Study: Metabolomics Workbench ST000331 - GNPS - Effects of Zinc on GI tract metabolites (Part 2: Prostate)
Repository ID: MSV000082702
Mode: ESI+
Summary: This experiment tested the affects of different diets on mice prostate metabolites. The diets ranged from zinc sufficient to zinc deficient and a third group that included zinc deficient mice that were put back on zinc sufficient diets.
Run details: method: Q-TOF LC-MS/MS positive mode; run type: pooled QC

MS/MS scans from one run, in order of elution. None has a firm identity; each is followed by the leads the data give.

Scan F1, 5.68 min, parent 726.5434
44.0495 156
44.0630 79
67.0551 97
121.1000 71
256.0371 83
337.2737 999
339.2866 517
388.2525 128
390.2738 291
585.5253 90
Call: Likely the lipid PE O-36:4 (C41H76NO7P, [M+H]+). Estimated probability 0.78.
Assigned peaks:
- 44.0495 C2H6N+
- 67.0551 C5H7+
- 256.0371 C10H11NO5P+
- 337.2737 C21H37O3+
- 585.5253 C39H69O3+ (C2H8NO4P lost)

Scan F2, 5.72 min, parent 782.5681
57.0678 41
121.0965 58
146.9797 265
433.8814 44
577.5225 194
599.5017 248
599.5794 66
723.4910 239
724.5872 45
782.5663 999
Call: Tentative composition C42H82NNaO8P+.

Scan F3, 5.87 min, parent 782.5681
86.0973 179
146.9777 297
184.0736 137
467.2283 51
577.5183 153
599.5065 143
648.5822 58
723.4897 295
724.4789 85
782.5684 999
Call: Tentative composition C42H82NNaO8P+.

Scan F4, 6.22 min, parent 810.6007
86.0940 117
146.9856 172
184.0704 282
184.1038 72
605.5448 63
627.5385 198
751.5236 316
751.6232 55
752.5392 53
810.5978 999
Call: Tentatively the lipid PC 36:1 (C44H86NO8P, [M+Na]+).

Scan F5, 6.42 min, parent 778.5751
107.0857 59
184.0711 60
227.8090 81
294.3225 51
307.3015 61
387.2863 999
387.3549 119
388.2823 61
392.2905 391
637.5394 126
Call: Tentative composition C45H81NO7P+.

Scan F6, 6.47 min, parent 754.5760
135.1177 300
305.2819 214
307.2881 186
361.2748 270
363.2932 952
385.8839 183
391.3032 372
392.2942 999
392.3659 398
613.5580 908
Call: [M+H]+ of PE O-38:4, C43H80NO7P.

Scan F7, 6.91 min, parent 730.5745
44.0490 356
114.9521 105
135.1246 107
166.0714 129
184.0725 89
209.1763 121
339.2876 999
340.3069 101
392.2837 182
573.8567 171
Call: Tentative composition C41H81NO7P+. A better scan would help confirm this.

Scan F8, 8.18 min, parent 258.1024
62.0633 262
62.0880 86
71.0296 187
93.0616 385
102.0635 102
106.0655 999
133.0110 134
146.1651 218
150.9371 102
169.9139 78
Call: No confident match or formula.
